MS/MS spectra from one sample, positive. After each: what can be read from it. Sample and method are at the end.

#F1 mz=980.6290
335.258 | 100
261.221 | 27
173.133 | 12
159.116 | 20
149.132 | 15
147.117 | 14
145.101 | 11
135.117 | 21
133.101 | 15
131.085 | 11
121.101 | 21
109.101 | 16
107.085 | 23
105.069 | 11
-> Low-mass fragments fit 173.133 C13H17+, 159.116 C12H15+, 149.132 C11H17+, 147.117 C11H15+, 145.101 C11H13+, 135.117 C10H15+, 133.101 C10H13+, 131.085 C10H11+, 121.101 C9H13+, 109.101 C8H13+, 107.085 C8H11+, 105.069 C8H9+. Elutes at 16.8 min.

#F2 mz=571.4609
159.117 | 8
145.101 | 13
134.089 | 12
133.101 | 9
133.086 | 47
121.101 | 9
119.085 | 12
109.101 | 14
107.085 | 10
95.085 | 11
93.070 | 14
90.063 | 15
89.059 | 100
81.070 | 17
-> Low-mass fragments fit 159.117 C12H15+, 145.101 C11H13+, 133.101 C10H13+, 133.086 C6H13O3+, 121.101 C9H13+, 119.085 C9H11+, 109.101 C8H13+, 107.085 C8H11+, 95.085 C7H11+, 93.070 C7H9+, 89.059 C4H9O2+, 81.070 C6H9+. Elutes at 16.7 min.

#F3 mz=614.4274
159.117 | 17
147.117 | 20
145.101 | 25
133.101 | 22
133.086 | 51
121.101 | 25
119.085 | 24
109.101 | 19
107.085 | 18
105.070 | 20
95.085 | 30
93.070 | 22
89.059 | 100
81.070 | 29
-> Tentative composition C41H57O4+. What was isolated is the M+1 isotope of that ion. Estimated probability 0.67. Elutes at 16.8 min.

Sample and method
Sample origin: Piper
Acquired on: Orbitrap ID-X
Preparation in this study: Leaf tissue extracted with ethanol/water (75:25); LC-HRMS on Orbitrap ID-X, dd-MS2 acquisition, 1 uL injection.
Sample metadata: extract: ethanol/water 75:25; method: LC-HRMS Orbitrap ID-X, dd-MS2, 1 uL injection; material: leaf
Study: Piper Plants LC-HRMS Screening
Accession: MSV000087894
